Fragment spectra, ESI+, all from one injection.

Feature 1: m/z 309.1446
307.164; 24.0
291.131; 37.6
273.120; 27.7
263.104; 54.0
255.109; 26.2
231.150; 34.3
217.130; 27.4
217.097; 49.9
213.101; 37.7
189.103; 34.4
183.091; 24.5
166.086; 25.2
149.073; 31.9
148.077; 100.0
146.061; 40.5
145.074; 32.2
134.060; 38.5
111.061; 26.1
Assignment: Tentative composition C15H21N2O5+. It comes off at 4.4 min.
Peak formulas, by exact mass: m/z 134.060 C8H8NO+ (C7H13NO4 lost) | m/z 146.061 C9H8NO+ (C6H13NO4 lost) | m/z 148.077 C9H10NO+ (C6H11NO4 lost) | m/z 166.086 C9H12NO2+ (C6H9NO3 lost) | m/z 183.091 C12H11N2+ (C3H10O5 lost) | m/z 189.103 C11H13N2O+ (C4H8O4 lost) | m/z 213.101 C13H13N2O+ (C2H8O4 lost) | m/z 217.097 C12H13N2O2+ (C3H8O3 lost) | m/z 231.150 C14H19N2O+ (CH2O4 lost) | m/z 255.109 C12H17NO5+• | m/z 263.104 C13H15N2O4+ (C2H6O lost)

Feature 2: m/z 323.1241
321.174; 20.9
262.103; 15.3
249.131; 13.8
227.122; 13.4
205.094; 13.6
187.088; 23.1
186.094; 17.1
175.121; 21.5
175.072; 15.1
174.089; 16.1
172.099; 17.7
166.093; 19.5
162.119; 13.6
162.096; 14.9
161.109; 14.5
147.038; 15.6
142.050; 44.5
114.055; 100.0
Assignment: Tentative composition C15H19N2O6+. It comes off at 4.6 min.

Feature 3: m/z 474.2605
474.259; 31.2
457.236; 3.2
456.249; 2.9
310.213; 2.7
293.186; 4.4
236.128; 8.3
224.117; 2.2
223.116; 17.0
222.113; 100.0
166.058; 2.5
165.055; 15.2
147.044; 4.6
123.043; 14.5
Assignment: [M+H]+ of C25H35N3O6, probably Di-dihydrocaffeoyl spermidine, O=C(CCc1ccc(O)c(O)c1)NCCCCNCCCNC(=O)CCc1ccc(O)c(O)c1. Likely class: Phenols. It comes off at 4.4 min.
Possible structures for C25H35N3O6 [M+H]+ (probability): Di-dihydrocaffeoyl spermidine, O=C(CCc1ccc(O)c(O)c1)NCCCCNCCCNC(=O)CCc1ccc(O)c(O)c1: 0.80 | NCCCCN(CCCNC(=O)CCc1ccc(O)c(O)c1)C(=O)CCc1ccc(O)c(O)c1: 0.06 | NCCCNCCCCN(C(=O)CCc1ccc(O)c(O)c1)C(=O)CCc1ccc(O)c(O)c1: 0.03 | NCCCN(CCCCNC(=O)CCc1ccc(O)c(O)c1)C(=O)CCc1ccc(O)c(O)c1: 0.03 | something else: 0.08
Peak formulas, by exact mass: m/z 123.043 C7H7O2+ from *Cc1ccc(O)c(O)c1 | m/z 147.044 C9H7O2+ | m/z 165.055 C9H9O3+ from *C(=O)CCc1ccc(O)c(O)c1 | m/z 222.113 C12H16NO3+ from *CCCNC(=O)CCc1ccc(O)c(O)c1 | m/z 236.128 C13H18NO3+ from *CCCCNC(=O)CCc1ccc(O)c(O)c1 | m/z 293.186 C16H25N2O3+ (C9H11NO3 lost) | m/z 474.259 precursor

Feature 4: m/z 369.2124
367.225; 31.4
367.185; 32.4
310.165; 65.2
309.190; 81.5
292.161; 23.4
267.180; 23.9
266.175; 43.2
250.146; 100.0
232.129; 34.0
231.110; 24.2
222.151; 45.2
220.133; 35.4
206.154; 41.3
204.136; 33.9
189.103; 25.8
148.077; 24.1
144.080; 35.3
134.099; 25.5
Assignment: Losses from the precursor: C2H4O2 to 309.190. It comes off at 4.6 min.

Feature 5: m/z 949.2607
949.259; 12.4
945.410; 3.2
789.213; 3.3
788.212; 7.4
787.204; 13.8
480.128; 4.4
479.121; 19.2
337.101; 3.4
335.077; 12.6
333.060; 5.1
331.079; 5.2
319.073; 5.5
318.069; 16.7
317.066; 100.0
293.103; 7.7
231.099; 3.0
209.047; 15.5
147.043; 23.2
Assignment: Tentatively COc1cc(-c2[o+]c3cc(O)cc(OC4OC(CO)C(O)C(O)C4O)c3cc2OC2OC(COC3OC(C)C(OC(=O)C=Cc4ccc(O)c(O)c4)C(O)C3O)C(O)C(O)C2O)cc(O)c1O or a related isomer (C43H49O24, [M]+). Likely class: Flavonoids. It comes off at 4.8 min.
Possible structures for C43H49O24 [M]+ (probability): COc1cc(-c2[o+]c3cc(O)cc(OC4OC(CO)C(O)C(O)C4O)c3cc2OC2OC(COC3OC(C)C(OC(=O)C=Cc4ccc(O)c(O)c4)C(O)C3O)C(O)C(O)C2O)cc(O)c1O: 0.38 | COc1cc(-c2[o+]c3cc(O)cc(OC4OC(CO)C(O)C(O)C4O)c3cc2OC2OC(COC3OC(C)C(O)C(O)C3O)C(O)C(OC(=O)C=Cc3ccc(O)c(O)c3)C2O)cc(O)c1O: 0.06 | something else: 0.56
Peak formulas, by exact mass: m/z 147.043 C9H7O2+ | m/z 293.103 C15H17O6+ | m/z 317.066 C16H13O7+ | m/z 331.079 C17H15O7+ | m/z 333.060 C16H13O8+ | m/z 335.077 C16H15O8+ | m/z 787.204 C37H39O19+ (C6H10O5 lost) | m/z 949.259 precursor

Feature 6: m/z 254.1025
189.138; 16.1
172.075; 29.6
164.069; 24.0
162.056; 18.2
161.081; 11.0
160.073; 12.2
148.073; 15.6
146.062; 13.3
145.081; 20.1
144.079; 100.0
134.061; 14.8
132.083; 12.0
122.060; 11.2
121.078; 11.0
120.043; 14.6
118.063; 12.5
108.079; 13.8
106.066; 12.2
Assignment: Likely formula C12H15NO5 ([M+H]+, ion C12H16NO5+). It comes off at 4.5 min.

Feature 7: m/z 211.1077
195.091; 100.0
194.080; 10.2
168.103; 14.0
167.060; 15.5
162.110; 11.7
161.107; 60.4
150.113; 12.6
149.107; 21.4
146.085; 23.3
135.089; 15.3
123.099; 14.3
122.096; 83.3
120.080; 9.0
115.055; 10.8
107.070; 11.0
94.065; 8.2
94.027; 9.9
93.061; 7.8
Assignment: Tentative composition C10H15N2O3+. It comes off at 4.7 min.

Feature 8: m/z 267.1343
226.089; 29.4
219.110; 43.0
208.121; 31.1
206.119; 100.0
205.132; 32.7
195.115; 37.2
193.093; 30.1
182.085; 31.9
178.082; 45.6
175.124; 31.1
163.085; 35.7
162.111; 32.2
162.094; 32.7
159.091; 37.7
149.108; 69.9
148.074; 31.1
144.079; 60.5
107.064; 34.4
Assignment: Tentative composition C13H19N2O4+. A better scan would help confirm this. It comes off at 4.5 min.

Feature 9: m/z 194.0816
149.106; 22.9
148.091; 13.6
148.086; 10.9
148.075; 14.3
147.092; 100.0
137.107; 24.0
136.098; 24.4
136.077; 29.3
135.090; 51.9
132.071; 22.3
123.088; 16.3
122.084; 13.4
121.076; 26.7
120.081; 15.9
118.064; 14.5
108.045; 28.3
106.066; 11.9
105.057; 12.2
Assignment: The ion is C10H12NO3+. This ion alone may not settle the call. Much of the strong signal is not assigned to this ion. It comes off at 4.4 min.

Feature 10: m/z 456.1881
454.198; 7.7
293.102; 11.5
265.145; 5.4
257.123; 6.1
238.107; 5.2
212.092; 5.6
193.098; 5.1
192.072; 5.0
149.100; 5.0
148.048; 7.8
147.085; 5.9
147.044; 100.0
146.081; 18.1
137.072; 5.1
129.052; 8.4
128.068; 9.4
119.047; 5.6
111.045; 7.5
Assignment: Tentative composition C21H30NO10+. A better scan would help confirm this. It comes off at 4.5 min.
Peak formulas, by exact mass: m/z 111.045 C6H7O2+ | m/z 146.081 C6H12NO3+ | m/z 147.044 C9H7O2+ | m/z 212.092 C10H14NO4+ | m/z 238.107 C12H16NO4+ | m/z 257.123 C9H21O8+ (C12H9NO2 lost) | m/z 265.145 C15H21O4+ (C6H9NO6 lost) | m/z 293.102 C15H17O6+ (C6H13NO4 lost)

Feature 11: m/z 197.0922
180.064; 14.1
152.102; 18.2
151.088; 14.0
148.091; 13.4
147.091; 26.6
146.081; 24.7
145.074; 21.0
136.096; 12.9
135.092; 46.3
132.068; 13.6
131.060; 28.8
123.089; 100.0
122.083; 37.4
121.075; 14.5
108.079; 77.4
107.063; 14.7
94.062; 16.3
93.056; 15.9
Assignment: Likely formula C9H12N2O3 ([M+H]+, ion C9H13N2O3+). It comes off at 4.2 min.

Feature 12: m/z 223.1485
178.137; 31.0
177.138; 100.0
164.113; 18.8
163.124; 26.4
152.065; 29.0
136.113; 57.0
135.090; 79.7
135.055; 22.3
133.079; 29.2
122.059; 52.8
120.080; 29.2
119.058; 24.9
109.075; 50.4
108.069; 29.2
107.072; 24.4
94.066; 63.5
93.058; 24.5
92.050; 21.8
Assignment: Unassigned. It comes off at 4.6 min.

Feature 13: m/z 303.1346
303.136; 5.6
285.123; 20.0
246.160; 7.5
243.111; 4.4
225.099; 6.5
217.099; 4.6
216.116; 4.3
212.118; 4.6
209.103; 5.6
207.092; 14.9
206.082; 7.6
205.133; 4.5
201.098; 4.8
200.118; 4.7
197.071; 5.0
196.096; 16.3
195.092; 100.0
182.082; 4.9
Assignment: Tentatively Aspergillspin B, OCC(O)C(O)CC(O)c1nccc2c1[nH]c1ccccc12 (C16H18N2O4, [M+H]+). Likely class: Harmala alkaloids. It comes off at 4.3 min.
Possible structures for C16H18N2O4 [M+H]+ (probability): Aspergillspin B, OCC(O)C(O)CC(O)c1nccc2c1[nH]c1ccccc12: 0.57 | something else: 0.43
Peak formulas, by exact mass: m/z 182.082 C9H12NO3+ (C7H7NO lost) | m/z 195.092 C13H11N2+ (C3H8O4 lost) | m/z 197.071 C12H9N2O+ (C4H10O3 lost) | m/z 205.133 C12H17N2O+ (C4H2O3 lost) | m/z 206.082 C11H12NO3+ (C5H7NO lost) | m/z 207.092 C14H11N2+ (C2H8O4 lost) | m/z 217.099 C12H13N2O2+ (C4H6O2 lost) | m/z 285.123 C16H17N2O3+ (H2O lost) | m/z 303.136 precursor

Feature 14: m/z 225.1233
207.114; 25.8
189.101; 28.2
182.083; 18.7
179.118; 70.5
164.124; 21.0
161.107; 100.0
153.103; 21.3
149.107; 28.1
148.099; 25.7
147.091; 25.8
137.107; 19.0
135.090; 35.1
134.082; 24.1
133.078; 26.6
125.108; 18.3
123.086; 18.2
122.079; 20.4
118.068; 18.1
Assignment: Likely formula C11H16N2O3 ([M+H]+, ion C11H17N2O3+). It comes off at 4.3 min.
Peak formulas, by exact mass: m/z 125.108 C7H13N2+ (C4H4O3 lost) | m/z 137.107 C8H13N2+ (C3H4O3 lost) | m/z 147.091 C9H11N2+ (C2H6O3 lost) | m/z 148.099 C9H12N2+• | m/z 149.107 C9H13N2+ (C2H4O3 lost) | m/z 153.103 C8H13N2O+ (C3H4O2 lost) | m/z 161.107 C10H13N2+ (CH2O2 + H2O lost) | m/z 179.118 C10H15N2O+ (CH2O2 lost) | m/z 189.101 C11H13N2O+ (2 H2O lost) | m/z 207.114 C11H15N2O2+ (H2O lost)

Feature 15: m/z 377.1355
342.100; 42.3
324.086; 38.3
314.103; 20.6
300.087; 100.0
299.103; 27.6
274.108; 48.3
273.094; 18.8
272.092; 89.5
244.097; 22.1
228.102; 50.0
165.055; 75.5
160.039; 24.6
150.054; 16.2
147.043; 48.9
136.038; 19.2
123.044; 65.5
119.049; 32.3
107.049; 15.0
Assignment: Tentative composition C18H21N2O7+. It comes off at 4.3 min.
Peak formulas, by exact mass: m/z 107.049 C7H7O+ | m/z 119.049 C8H7O+ | m/z 123.044 C7H7O2+ | m/z 147.043 C9H7O2+ | m/z 160.039 C9H6NO2+ | m/z 165.055 C9H9O3+ | m/z 228.102 C14H14NO2+ (C4H7NO5 lost) | m/z 244.097 C14H14NO3+ (C4H7NO4 lost) | m/z 272.092 C15H14NO4+ (C3H7NO3 lost) | m/z 274.108 C15H16NO4+ (C3H5NO3 lost) | m/z 299.103 C16H15N2O4+ (C2H6O3 lost) | m/z 300.087 C16H14NO5+ (C2H7NO2 lost) | m/z 314.103 C17H16NO5+ (CH5NO2 lost) | m/z 324.086 C18H14NO5+ (2 H2O + NH3 lost) | m/z 342.100 C18H16NO6+ (H2O + NH3 lost)

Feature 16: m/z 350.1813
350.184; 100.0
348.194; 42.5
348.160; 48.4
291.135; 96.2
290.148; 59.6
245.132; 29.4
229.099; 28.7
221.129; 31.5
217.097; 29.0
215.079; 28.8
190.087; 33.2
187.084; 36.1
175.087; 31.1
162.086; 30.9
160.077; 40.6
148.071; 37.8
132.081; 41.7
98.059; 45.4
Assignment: Tentative composition C16H24N5O4+. A better scan would help confirm this. It comes off at 4.4 min.
Peak formulas, by exact mass: m/z 98.059 C5H8NO+ | m/z 132.081 C9H10N+ | m/z 148.071 C4H10N3O3+ | m/z 162.086 C5H12N3O3+ (C11H12N2O lost) | m/z 175.087 C10H11N2O+ (C6H13N3O3 lost) | m/z 190.087 C11H12NO2+ (C5H12N4O2 lost) | m/z 215.079 C10H9N5O+• | m/z 217.097 C12H13N2O2+ (C4H11N3O2 lost) | m/z 221.129 C12H17N2O2+ (C4H7N3O2 lost) | m/z 229.099 C13H13N2O2+ (C3H11N3O2 lost) | m/z 290.148 C15H20N3O3+ (CH4N2O lost) | m/z 291.135 C15H19N2O4+ (CH5N3 lost) | m/z 350.184 precursor

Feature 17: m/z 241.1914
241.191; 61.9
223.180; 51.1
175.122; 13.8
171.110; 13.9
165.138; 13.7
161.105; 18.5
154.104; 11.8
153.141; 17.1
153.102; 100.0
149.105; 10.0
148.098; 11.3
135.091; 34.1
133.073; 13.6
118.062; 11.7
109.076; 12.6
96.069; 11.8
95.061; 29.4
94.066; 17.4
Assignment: Likely formula C13H24N2O2 ([M+H]+, ion C13H25N2O2+). It comes off at 4.3 min.
Possible structures for C13H24N2O2 [M+H]+ (probability): 5-(1-pentan-3-ylpyrazol-3-yl)pentane-1,4-diol, CCC(CC)n1ccc(CC(O)CCCO)n1: 0.17 | 5-ethyl-1-(2-methylpyrazol-3-yl)heptane-3,4-diol, CCC(CC)C(O)C(O)CCc1ccnn1C: 0.03 | something else: 0.80
Peak formulas, by exact mass: m/z 94.066 C6H8N+ (C7H17NO2 lost) | m/z 95.061 C5H7N2+ (C8H18O2 lost) | m/z 109.076 C6H9N2+ (C7H16O2 lost) | m/z 153.102 C8H13N2O+ (C5H12O lost) | m/z 165.138 C10H17N2+ (C3H8O2 lost) | m/z 175.122 C11H15N2+ (C2H10O2 lost) | m/z 223.180 C13H23N2O+ (H2O lost) | m/z 241.191 precursor

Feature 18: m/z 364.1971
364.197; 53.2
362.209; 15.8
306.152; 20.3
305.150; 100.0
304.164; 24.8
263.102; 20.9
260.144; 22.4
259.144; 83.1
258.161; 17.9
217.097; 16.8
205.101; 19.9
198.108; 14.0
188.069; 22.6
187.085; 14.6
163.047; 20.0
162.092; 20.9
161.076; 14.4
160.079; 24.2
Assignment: Likely formula C17H25N5O4 ([M+H]+, ion C17H26N5O4+). It comes off at 4.8 min.
Peak formulas, by exact mass: m/z 162.092 C10H12NO+ | m/z 187.085 C11H11N2O+ (C6H15N3O3 lost) | m/z 217.097 C12H13N2O2+ (C5H13N3O2 lost) | m/z 258.161 C15H20N3O+ (C2H6N2O3 lost) | m/z 259.144 C15H19N2O2+ (C2H7N3O2 lost) | m/z 263.102 C13H15N2O4+ (C4H11N3 lost) | m/z 304.164 C16H22N3O3+ (CH4N2O lost) | m/z 305.150 C16H21N2O4+ (CH5N3 lost) | m/z 364.197 precursor

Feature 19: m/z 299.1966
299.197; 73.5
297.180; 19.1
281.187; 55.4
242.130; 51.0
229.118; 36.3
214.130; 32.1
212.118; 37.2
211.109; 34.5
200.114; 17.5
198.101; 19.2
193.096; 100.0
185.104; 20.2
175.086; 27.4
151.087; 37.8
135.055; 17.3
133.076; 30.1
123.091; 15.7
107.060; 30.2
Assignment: Losses from the precursor: H2O to 281.187. Fragments with one fitting formula: 107.060 C6H7N2+. It comes off at 4.4 min.

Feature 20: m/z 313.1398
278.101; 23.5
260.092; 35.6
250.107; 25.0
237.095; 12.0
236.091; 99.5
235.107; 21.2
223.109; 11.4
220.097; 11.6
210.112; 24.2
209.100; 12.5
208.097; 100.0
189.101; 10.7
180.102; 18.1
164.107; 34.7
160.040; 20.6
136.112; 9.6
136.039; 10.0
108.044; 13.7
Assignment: Likely formula C14H20N2O6 ([M+H]+, ion C14H21N2O6+). It comes off at 4.5 min.
Peak formulas, by exact mass: m/z 108.044 C6H6NO+ | m/z 136.039 C7H6NO2+ (C7H15NO4 lost) | m/z 136.112 C9H14N+ (C5H7NO6 lost) | m/z 160.040 C9H6NO2+ (C5H15NO4 lost) | m/z 164.107 C10H14NO+ (C4H7NO5 lost) | m/z 180.102 C10H14NO2+ (C4H7NO4 lost) | m/z 189.101 C11H13N2O+ (C3H8O5 lost) | m/z 208.097 C11H14NO3+ (C3H7NO3 lost) | m/z 210.112 C11H16NO3+ (C3H5NO3 lost) | m/z 220.097 C12H14NO3+ (C2H7NO3 lost) | m/z 223.109 C11H15N2O3+ (C3H6O3 lost) | m/z 235.107 C12H15N2O3+ (C2H6O3 lost) | m/z 236.091 C12H14NO4+ (C2H7NO2 lost) | m/z 250.107 C13H16NO4+ (CH5NO2 lost) | m/z 260.092 C14H14NO4+ (2 H2O + NH3 lost) | m/z 278.101 C14H16NO5+ (H2O + NH3 lost)

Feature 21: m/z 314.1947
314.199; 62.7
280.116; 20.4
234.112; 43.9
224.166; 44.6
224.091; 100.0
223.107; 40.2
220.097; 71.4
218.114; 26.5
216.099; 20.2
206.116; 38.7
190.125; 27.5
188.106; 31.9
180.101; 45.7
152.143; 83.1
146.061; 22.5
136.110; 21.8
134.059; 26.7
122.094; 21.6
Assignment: Formula candidates: C16H28NO5+ 0.12. Losses from the precursor: C6H10O5 to 152.143. It comes off at 4.4 min.

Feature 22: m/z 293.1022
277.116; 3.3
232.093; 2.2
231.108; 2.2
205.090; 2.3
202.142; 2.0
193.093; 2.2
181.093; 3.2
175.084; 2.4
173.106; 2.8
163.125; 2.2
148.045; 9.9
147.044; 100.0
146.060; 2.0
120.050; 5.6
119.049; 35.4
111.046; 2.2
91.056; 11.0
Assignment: The ion is C15H17O6+. Likely class: Cinnamic acids and derivatives. A better scan would help confirm this. It comes off at 4.7 min.
Possible structures (probability): O=C(C=Cc1ccc(O)cc1)OC1COC2C(O)COC12 as [M+H]+: 0.10 | CC1OC(O)C(OC(=O)C=Cc2ccc(O)cc2)C(O)C1O as [M+H-H2O]+ (in silico): 0.06 | something else: 0.84
Peak formulas, by exact mass: m/z 119.049 C8H7O+ (C7H10O5 lost) | m/z 147.044 C9H7O2+ (C6H10O4 lost)

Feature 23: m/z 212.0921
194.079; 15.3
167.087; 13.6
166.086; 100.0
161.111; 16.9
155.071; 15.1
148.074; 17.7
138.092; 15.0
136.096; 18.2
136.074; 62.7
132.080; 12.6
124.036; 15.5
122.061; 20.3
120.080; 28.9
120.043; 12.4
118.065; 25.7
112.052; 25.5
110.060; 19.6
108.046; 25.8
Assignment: Likely formula C10H13NO4 ([M+H]+, ion C10H14NO4+). It comes off at 4.4 min.

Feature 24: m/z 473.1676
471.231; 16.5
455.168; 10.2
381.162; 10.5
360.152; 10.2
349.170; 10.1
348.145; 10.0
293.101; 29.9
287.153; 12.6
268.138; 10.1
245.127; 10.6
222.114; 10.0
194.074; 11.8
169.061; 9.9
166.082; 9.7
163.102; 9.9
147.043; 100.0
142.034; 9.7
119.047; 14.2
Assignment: Tentative composition C21H29O12+. It comes off at 4.7 min.

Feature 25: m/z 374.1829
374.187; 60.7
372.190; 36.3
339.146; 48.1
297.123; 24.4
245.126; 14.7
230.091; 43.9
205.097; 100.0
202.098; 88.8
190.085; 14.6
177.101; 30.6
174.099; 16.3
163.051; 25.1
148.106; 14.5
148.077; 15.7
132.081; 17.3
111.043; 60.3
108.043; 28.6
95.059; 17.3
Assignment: Losses from the precursor: H2O + NH3 to 339.146. Fragments with one fitting formula: 132.081 C9H10N+. It comes off at 4.6 min.

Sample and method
Organism or sample type: Solanum tuberosum
Instrument: maXis Impact
Preparation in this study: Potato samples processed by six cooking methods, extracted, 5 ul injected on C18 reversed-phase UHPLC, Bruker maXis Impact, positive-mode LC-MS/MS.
Sample: strain: All Blue; treatment: Chips; flesh color: Purple; material: potato tuber; method: C18 reversed-phase, positive polarity, maXis Impact
Study: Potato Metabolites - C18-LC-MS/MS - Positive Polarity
